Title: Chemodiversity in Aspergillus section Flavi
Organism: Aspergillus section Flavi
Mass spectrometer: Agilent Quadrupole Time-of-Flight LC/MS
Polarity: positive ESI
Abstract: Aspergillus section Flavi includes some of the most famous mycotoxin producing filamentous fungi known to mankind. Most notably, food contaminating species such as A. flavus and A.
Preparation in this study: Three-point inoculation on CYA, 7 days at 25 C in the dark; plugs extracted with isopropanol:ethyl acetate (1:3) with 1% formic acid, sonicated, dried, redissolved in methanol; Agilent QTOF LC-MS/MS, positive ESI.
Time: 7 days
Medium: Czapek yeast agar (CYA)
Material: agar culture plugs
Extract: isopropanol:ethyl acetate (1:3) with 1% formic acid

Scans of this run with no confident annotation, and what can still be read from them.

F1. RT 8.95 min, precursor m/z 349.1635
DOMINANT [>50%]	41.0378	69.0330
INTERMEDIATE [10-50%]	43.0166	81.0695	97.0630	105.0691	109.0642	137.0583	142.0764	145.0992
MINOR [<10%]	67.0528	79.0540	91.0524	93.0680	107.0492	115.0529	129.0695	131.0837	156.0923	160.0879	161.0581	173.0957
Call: Likely formula C19H24O6 ([M+H]+, ion C19H25O6+).
Fragment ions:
- m/z 41.0378 C3H5+
- m/z 69.0330 C4H5O+
- m/z 79.0540 C6H7+
- m/z 81.0695 C6H9+
- m/z 105.0691 C8H9+
- m/z 107.0492 C7H7O+
- m/z 109.0642 C7H9O+
- m/z 115.0529 C9H7+
- m/z 129.0695 C10H9+
- m/z 142.0764 C11H10+•
- m/z 173.0957 C12H13O+
Chance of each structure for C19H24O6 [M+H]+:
- Radiatin, C=C(C)C(=O)OC1C2C(C)C(=O)OC2C(O)C(C)C2C=CC(=O)C21C (5%)
- Trichothecinol A, CC=CC(=O)OC1C(O)C2OC3C=C(C)C(=O)CC3(C)C1(C)C21CO1 (4%)
- CC=CC(=O)OC1C2OC3C=C(C)C(=O)CC3(C)C(C)(C1O)C21CO1 (4%)
- something else (87%)

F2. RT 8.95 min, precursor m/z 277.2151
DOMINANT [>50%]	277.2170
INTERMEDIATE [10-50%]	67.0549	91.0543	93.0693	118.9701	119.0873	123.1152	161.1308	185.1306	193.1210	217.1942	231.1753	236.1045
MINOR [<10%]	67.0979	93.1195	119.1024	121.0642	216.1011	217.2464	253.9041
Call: Likely formula C18H28O2 ([M+H]+, ion C18H29O2+).
Fragment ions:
- m/z 67.0549 C5H7+
- m/z 91.0543 C7H7+
- m/z 93.0693 C7H9+
- m/z 121.0642 C8H9O+
- m/z 193.1210 C12H17O2+ (loss of C6H12)
- m/z 217.1942 C16H25+ (loss of C2H4O2)
- m/z 277.2170 C18H29O2+ (precursor)

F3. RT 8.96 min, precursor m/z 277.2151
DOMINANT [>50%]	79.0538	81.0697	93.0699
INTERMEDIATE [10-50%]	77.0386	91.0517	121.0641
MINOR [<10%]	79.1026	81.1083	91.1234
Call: [M+H]+ of C18H28O2; best candidate, uncertain: Bolandiol, CC12CCC3C4CCC(O)C=C4CCC3C1CCC2O.
Fragment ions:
- m/z 77.0386 C6H5+
- m/z 79.0538 C6H7+
- m/z 81.0697 C6H9+
- m/z 93.0699 C7H9+
- m/z 121.0641 C8H9O+
Chance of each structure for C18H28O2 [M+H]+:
- Bolandiol, CC12CCC3C4CCC(O)C=C4CCC3C1CCC2O (51%)
- something else (49%)

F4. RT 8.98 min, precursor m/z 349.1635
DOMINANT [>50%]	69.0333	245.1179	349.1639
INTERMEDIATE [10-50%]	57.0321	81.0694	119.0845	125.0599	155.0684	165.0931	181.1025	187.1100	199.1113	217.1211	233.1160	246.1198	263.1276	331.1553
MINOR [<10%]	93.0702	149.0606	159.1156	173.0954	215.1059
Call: Likely formula C19H24O6 ([M+H]+, ion C19H25O6+). Class: Prenol lipids.
Fragment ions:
- m/z 69.0333 C4H5O+
- m/z 81.0694 C6H9+
- m/z 93.0702 C7H9+
- m/z 119.0845 C9H11+
- m/z 125.0599 C7H9O2+
- m/z 159.1156 C12H15+
- m/z 173.0954 C12H13O+
- m/z 199.1113 C14H15O+
- m/z 215.1059 C14H15O2+
- m/z 217.1211 C14H17O2+
- m/z 233.1160 C14H17O3+
- m/z 263.1276 C15H19O4+ (loss of C4H6O2)
- m/z 349.1639 C19H25O6+ (precursor)
Chance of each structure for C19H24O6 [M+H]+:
- Trichothecinol A, CC=CC(=O)OC1C(O)C2OC3C=C(C)C(=O)CC3(C)C1(C)C21CO1 (14%)
- CC=CC(=O)OC1C2OC3C=C(C)C(=O)CC3(C)C(C)(C1O)C21CO1 (5%)
- something else (81%)

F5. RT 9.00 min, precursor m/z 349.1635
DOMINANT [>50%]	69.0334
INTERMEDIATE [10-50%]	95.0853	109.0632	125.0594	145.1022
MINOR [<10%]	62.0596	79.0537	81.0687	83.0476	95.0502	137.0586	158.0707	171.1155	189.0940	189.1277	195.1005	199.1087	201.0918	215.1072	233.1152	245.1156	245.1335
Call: Likely formula C19H24O6 ([M+H]+, ion C19H25O6+).
Fragment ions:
- m/z 69.0334 C4H5O+
- m/z 81.0687 C6H9+
- m/z 95.0853 C7H11+
- m/z 125.0594 C7H9O2+
- m/z 137.0586 C8H9O2+
- m/z 171.1155 C13H15+
- m/z 189.1277 C13H17O+
- m/z 195.1005 C11H15O3+
- m/z 245.1156 C15H17O3+
Chance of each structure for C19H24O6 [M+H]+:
- Radiatin, C=C(C)C(=O)OC1C2C(C)C(=O)OC2C(O)C(C)C2C=CC(=O)C21C (10%)
- CC=CC(=O)OC1C2OC3C=C(C)C(=O)CC3(C)C(C)(C1O)C21CO1 (4%)
- Trichothecinol A, CC=CC(=O)OC1C(O)C2OC3C=C(C)C(=O)CC3(C)C1(C)C21CO1 (3%)
- something else (83%)

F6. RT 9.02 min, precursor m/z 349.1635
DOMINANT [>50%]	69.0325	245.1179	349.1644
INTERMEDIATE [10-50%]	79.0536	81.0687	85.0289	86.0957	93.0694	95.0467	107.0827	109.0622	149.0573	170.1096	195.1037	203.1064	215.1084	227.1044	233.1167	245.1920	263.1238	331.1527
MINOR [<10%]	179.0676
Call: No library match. No formula scored well. Neutral losses: H2O to 331.1527, C6H10O4 to 203.1064. By mass alone: 93.0694 C7H9+, 86.0957 C5H12N+, 79.0536 C6H7+. Possible markers: 86.0957 (leucine or isoleucine immonium).

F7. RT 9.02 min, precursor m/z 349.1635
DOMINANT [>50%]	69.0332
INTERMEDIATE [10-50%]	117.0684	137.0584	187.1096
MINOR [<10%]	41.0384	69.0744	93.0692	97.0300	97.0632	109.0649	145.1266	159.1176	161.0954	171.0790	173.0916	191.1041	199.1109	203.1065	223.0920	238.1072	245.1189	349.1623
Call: Likely formula C19H24O6 ([M+H]+, ion C19H25O6+).
Fragment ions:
- m/z 41.0384 C3H5+
- m/z 69.0332 C4H5O+
- m/z 93.0692 C7H9+
- m/z 109.0649 C7H9O+
- m/z 137.0584 C8H9O2+
- m/z 161.0954 C11H13O+
- m/z 199.1109 C14H15O+
- m/z 203.1065 C13H15O2+
- m/z 349.1623 C19H25O6+ (precursor)

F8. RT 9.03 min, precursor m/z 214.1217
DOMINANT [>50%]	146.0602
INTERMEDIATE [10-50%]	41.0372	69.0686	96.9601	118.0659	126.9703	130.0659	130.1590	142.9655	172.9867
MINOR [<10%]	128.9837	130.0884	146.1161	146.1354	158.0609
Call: The ion is C14H16NO+. This scan alone may not settle the call.
